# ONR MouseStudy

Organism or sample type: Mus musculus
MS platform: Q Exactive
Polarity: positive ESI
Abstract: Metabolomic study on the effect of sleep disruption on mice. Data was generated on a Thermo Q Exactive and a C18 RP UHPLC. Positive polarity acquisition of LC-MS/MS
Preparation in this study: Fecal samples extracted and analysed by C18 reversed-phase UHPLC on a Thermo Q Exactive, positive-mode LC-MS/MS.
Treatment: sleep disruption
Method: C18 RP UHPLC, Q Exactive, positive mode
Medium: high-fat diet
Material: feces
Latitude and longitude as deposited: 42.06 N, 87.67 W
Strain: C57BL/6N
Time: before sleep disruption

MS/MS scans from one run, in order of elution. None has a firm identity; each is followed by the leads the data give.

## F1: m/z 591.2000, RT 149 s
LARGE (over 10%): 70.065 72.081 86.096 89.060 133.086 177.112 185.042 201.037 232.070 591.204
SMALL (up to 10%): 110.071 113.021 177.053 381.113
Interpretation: Fragments with one fitting formula: 89.060 C4H9O2+, 86.096 C5H12N+, 72.081 C4H10N+, 70.065 C4H8N+. Commonly read as 89.060 (polyethylene glycol unit), 86.096 (leucine or isoleucine immonium), 70.065 (proline immonium), though other structures fit. No confident formula. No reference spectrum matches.

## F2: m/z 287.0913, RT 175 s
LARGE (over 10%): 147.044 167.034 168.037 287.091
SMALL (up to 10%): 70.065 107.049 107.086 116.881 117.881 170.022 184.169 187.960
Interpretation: Likely Sakuranetin, COc1cc(O)c2c(c1)OC(c1ccc(O)cc1)CC2=O (C16H14O5, [M+H]+).
Fragment ions: 147.044 = C9H7O2+; 167.034 = C8H7O4+; 287.091 = C16H15O5+ precursor
Candidates for C16H14O5 [M+H]+, with the chance of each: 0.71 Sakuranetin, COc1cc(O)c2c(c1)OC(c1ccc(O)cc1)CC2=O; 0.29 none of these

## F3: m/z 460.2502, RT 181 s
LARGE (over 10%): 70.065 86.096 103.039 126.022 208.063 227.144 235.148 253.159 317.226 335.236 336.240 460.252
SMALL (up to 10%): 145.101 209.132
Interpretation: Best ion formula, uncertain: C26H38NO4S+.
Fragment ions: 70.065 = C4H8N+; 86.096 = C5H12N+; 103.039 = C4H7O3+; 126.022 = C2H8NO3S+; 145.101 = C11H13+; 208.063 = C7H14NO4S+; 209.132 = C16H17+; 227.144 = C16H19O+; 235.148 = C18H19+; 253.159 = C18H21O+; 317.226 = C24H29+; 335.236 = C24H31O+; 460.252 = C26H38NO4S+ precursor

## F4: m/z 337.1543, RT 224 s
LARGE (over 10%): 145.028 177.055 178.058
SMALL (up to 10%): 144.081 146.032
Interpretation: Likely COc1cc(C=CC(=O)NCCc2c[nH]c3ccccc23)ccc1O (C20H20N2O3, [M+H]+).
Fragment ions: 144.081 = C10H10N+ (piece *CCc1c[nH]c2ccccc12); 145.028 = C9H5O2+; 177.055 = C10H9O3+ feruloyl acylium
Candidates for C20H20N2O3 [M+H]+, with the chance of each: 0.76 COc1cc(C=CC(=O)NCCc2c[nH]c3ccccc23)ccc1O; 0.24 none of these

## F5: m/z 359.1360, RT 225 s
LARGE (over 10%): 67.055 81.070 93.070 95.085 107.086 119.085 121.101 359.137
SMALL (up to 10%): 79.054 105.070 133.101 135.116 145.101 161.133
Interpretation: Likely COc1cc(C=CC(=O)NCCc2c[nH]c3ccccc23)ccc1O (C20H20N2O3, [M+Na]+). Another ion of the same compound would help confirm this.
Fragment ions: 67.055 = C5H7+; 79.054 = C6H7+; 81.070 = C6H9+; 93.070 = C7H9+; 95.085 = C7H11+; 105.070 = C8H9+; 107.086 = C8H11+; 119.085 = C9H11+; 121.101 = C9H13+; 133.101 = C10H13+; 135.116 = C10H15+; 145.101 = C11H13+; 161.133 = C12H17+; 359.137 = C20H20N2NaO3+ precursor

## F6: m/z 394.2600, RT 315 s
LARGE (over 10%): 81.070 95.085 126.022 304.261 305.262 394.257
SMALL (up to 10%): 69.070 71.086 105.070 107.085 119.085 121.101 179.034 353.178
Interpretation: Fragments with one fitting formula: 121.101 C9H13+, 119.085 C9H11+, 107.085 C8H11+, 105.070 C8H9+, 95.085 C7H11+, 81.070 C6H9+, 71.086 C5H11+, 69.070 C5H9+. No confident formula. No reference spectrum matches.

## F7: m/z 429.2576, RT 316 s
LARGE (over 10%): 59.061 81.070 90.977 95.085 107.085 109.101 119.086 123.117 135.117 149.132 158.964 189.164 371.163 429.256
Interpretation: Fragments with one fitting formula: 149.132 C11H17+, 135.117 C10H15+, 123.117 C9H15+, 119.086 C9H11+, 109.101 C8H13+, 107.085 C8H11+, 95.085 C7H11+, 81.070 C6H9+, 59.061 C2H7N2+. No confident formula. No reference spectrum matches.

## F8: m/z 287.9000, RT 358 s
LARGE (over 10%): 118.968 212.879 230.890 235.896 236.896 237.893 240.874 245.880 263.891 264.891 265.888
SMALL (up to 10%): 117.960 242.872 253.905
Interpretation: Likely inorganic or metal-containing ion.
